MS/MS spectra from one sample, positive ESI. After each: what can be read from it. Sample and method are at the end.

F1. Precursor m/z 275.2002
m/z: 55.055 | rel: 41.4 | ann: C4H7+
m/z: 57.071 | rel: 52.3 | ann: C4H9+
m/z: 67.055 | rel: 76.8 | ann: C5H7+
m/z: 69.070 | rel: 48.1 | ann: C5H9+
m/z: 79.055 | rel: 69.6 | ann: C6H7+
m/z: 81.070 | rel: 98.5 | ann: C6H9+
m/z: 83.086 | rel: 29.9 | ann: C6H11+
m/z: 91.055 | rel: 62.2 | ann: C7H7+
m/z: 93.070 | rel: 87.8 | ann: C7H9+
m/z: 95.086 | rel: 99.5 | ann: C7H11+
m/z: 105.070 | rel: 70.9 | ann: C8H9+
m/z: 107.086 | rel: 53.4 | ann: C8H11+
m/z: 109.101 | rel: 57.0 | ann: C8H13+
m/z: 119.086 | rel: 50.8 | ann: C9H11+
m/z: 121.101 | rel: 54.1 | ann: C9H13+
m/z: 131.086 | rel: 34.0 | ann: C10H11+
m/z: 133.101 | rel: 44.6 | ann: C10H13+
m/z: 135.117 | rel: 40.5 | ann: C10H15+
m/z: 147.117 | rel: 30.9 | ann: C11H15+
m/z: 161.133 | rel: 29.8 | ann: C12H17+
m/z: 273.267 | rel: 100.0
m/z: 275.200 | rel: 71.4 | ann: precursor
Interpretation: The ion is C18H27O2+. Likely class: Fatty Acyls. Estimated probability 1.00. Eluted at 0.2 min.

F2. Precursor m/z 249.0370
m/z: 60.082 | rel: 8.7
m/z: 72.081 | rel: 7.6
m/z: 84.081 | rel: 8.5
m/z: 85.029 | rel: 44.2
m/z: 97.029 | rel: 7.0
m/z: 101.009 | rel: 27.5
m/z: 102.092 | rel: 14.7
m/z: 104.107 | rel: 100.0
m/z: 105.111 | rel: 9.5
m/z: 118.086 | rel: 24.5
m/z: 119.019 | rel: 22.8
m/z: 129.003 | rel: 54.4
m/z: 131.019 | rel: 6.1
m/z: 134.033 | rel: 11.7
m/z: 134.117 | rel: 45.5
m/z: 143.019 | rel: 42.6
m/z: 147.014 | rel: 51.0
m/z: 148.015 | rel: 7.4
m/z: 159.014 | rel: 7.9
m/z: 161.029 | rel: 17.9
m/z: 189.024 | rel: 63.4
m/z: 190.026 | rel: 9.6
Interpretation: By mass alone: 97.029 C5H5O2+, 85.029 C4H5O2+, 72.081 C4H10N+. Possible markers: 85.029 (the acylcarnitine marker). Formula: undetermined. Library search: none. Eluted at 0.3 min.

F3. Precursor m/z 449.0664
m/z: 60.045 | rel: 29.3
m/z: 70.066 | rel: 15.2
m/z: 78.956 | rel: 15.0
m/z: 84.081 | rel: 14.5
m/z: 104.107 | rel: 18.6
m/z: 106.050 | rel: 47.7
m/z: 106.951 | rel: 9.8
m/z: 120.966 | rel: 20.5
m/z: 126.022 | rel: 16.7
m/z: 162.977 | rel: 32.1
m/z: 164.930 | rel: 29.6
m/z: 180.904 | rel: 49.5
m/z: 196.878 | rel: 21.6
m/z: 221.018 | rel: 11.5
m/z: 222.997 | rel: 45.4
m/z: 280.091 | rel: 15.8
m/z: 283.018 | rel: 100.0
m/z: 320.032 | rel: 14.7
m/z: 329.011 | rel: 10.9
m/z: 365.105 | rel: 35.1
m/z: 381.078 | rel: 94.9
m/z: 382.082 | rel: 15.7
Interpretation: By mass alone: 106.050 C3H8NO3+, 104.107 C5H14NO+, 84.081 C5H10N+, 70.066 C4H8N+, 60.045 C2H6NO+. Possible markers: 104.107 (choline), 70.066 (proline immonium). Formula: undetermined. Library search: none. Eluted at 0.3 min.

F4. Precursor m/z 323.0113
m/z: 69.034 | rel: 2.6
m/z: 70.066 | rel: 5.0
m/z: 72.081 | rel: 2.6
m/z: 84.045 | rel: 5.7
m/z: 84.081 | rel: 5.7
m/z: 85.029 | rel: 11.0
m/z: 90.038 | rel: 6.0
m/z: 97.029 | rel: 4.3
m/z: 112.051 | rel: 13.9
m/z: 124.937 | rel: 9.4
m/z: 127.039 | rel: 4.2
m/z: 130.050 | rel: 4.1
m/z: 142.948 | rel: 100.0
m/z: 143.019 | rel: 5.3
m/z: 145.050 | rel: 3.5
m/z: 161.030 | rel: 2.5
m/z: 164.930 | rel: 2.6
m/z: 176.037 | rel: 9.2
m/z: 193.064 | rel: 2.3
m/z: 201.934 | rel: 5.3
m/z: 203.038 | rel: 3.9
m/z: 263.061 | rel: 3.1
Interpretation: Precursor loses C6H12O6 to 142.948. By mass alone: 112.051 C4H6N3O+, 85.029 C4H5O2+, 84.081 C5H10N+, 84.045 C4H6NO+. Formula: undetermined. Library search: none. Eluted at 0.3 min.

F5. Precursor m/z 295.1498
m/z: 55.055 | rel: 13.0 | ann: C4H7+
m/z: 67.055 | rel: 17.3 | ann: C5H7+
m/z: 69.070 | rel: 20.3 | ann: C5H9+
m/z: 70.066 | rel: 88.5 | ann: C4H8N+
m/z: 81.070 | rel: 18.8 | ann: C6H9+
m/z: 83.086 | rel: 13.4 | ann: C6H11+
m/z: 85.029 | rel: 13.0 | ann: C4H5O2+
m/z: 86.097 | rel: 39.6 | ann: C5H12N+
m/z: 88.040 | rel: 16.2 | ann: C3H6NO2+
m/z: 95.086 | rel: 20.9 | ann: C7H11+
m/z: 104.107 | rel: 35.3 | ann: C5H14NO+
m/z: 114.055 | rel: 17.6 | ann: C5H8NO2+
m/z: 116.071 | rel: 43.5 | ann: C5H10NO2+
m/z: 132.102 | rel: 18.9 | ann: C6H14NO2+
m/z: 159.028 | rel: 100.0
m/z: 230.138 | rel: 38.3
m/z: 236.992 | rel: 12.8
m/z: 258.133 | rel: 32.4
m/z: 259.128 | rel: 24.0 | ann: C11H19N2O5+
m/z: 276.143 | rel: 86.1
m/z: 277.141 | rel: 21.6 | ann: C11H21N2O6+
m/z: 295.149 | rel: 29.8 | ann: precursor
Interpretation: Likely formula C11H22N2O7 ([M+H]+, ion C11H23N2O7+). Estimated probability 0.72. Eluted at 0.4 min.
Possible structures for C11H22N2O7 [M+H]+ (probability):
- NCCCC(NCC(=O)C(O)C(O)C(O)CO)C(=O)O (7%)
- NC(CCCNCC(=O)C(O)C(O)C(O)CO)C(=O)O (in silico) (6%)
- NC(CCCNCC1(O)OC(CO)C(O)C1O)C(=O)O (in silico) (5%)
- none of these (82%)

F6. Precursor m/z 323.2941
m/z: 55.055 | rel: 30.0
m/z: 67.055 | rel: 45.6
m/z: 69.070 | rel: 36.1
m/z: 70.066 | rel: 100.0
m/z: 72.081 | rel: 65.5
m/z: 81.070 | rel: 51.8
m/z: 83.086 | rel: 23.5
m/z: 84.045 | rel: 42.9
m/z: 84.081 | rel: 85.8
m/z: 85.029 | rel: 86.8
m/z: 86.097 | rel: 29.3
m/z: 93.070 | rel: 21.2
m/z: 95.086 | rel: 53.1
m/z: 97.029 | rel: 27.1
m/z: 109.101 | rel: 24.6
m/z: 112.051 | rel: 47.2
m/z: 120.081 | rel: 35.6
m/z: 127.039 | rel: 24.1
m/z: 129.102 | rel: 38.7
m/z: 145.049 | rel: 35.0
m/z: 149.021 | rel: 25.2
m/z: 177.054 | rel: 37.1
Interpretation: By mass alone: 120.081 C8H10N+, 109.101 C8H13+, 97.029 C5H5O2+, 95.086 C7H11+, 93.070 C7H9+, 86.097 C5H12N+, 85.029 C4H5O2+, 84.081 C5H10N+, 84.045 C4H6NO+, 83.086 C6H11+, 81.070 C6H9+, 72.081 C4H10N+, 70.066 C4H8N+, 69.070 C5H9+, 67.055 C5H7+, 55.055 C4H7+. Possible markers: 120.081 (phenylalanine immonium), 86.097 (leucine or isoleucine immonium), 84.081 (lysine or pipecolate immonium). Formula: undetermined. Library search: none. Eluted at 0.7 min.

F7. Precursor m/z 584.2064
m/z: 70.066 | rel: 25.2 | ann: C4H8N+
m/z: 77.006 | rel: 6.6 | ann: C2H5OS+
m/z: 84.045 | rel: 12.3 | ann: C4H6NO+
m/z: 84.081 | rel: 6.9 | ann: C5H10N+
m/z: 85.040 | rel: 5.4 | ann: C3H5N2O+
m/z: 97.029 | rel: 43.1 | ann: C5H5O2+
m/z: 118.032 | rel: 32.8 | ann: C4H8NOS+
m/z: 130.032 | rel: 5.6 | ann: C5H8NOS+
m/z: 131.045 | rel: 14.5 | ann: C4H7N2O3+
m/z: 142.086 | rel: 5.9 | ann: C7H12NO2+
m/z: 147.059 | rel: 45.2 | ann: C5H11N2OS+
m/z: 149.074 | rel: 21.2 | ann: C5H13N2OS+
m/z: 177.033 | rel: 15.6 | ann: C5H9N2O3S+
m/z: 185.038 | rel: 18.8 | ann: C7H9N2O2S+
m/z: 231.043 | rel: 38.4
m/z: 325.099 | rel: 100.0
m/z: 326.103 | rel: 7.8
m/z: 405.010 | rel: 6.8
m/z: 436.130 | rel: 14.6
m/z: 437.150 | rel: 6.1
m/z: 454.146 | rel: 26.3 | ann: C20H28N3O5S2+
m/z: 566.192 | rel: 7.1
Interpretation: Likely formula C21H37N5O10S2 ([M+H]+, ion C21H38N5O10S2+). A better scan would help confirm this. Estimated probability 0.88. Eluted at 1.1 min.
Possible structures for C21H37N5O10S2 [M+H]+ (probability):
- CC(C)(CO)C(O)C(=O)NCCC(=O)NCCSSCC(NC(=O)CCC(N)C(=O)O)C(=O)NCC(=O)O (in silico) (19%)
- none of these (81%)

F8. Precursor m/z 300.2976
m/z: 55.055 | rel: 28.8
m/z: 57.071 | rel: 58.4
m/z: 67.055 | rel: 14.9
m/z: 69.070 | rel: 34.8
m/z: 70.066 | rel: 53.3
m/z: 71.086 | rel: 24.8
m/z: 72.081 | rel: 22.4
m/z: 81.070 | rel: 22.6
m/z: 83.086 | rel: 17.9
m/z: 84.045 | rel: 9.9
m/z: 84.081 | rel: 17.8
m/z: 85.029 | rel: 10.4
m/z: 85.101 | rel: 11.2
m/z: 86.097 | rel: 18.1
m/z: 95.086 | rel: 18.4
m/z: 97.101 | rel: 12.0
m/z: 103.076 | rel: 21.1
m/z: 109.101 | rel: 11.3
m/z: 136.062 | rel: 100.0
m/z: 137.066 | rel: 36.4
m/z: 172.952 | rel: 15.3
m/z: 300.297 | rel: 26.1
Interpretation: By mass alone: 97.101 C7H13+, 95.086 C7H11+, 86.097 C5H12N+, 85.101 C6H13+, 85.029 C4H5O2+, 84.081 C5H10N+, 84.045 C4H6NO+, 83.086 C6H11+, 81.070 C6H9+, 72.081 C4H10N+, 71.086 C5H11+, 70.066 C4H8N+, 69.070 C5H9+, 67.055 C5H7+, 57.071 C4H9+, 55.055 C4H7+. Possible markers: 86.097 (leucine or isoleucine immonium), 84.081 (lysine or pipecolate immonium), 70.066 (proline immonium). Formula: undetermined. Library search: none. Eluted at 1.2 min.

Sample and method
Species: Mus musculus
Mass spectrometer: Q Exactive Plus
This injection: material: liver; time: 17 days after infection; health: healthy; treatment: uninfected, no treatment; strain: C3H/HeJ; method: C8 column, positive mode, Q Exactive Plus
Study: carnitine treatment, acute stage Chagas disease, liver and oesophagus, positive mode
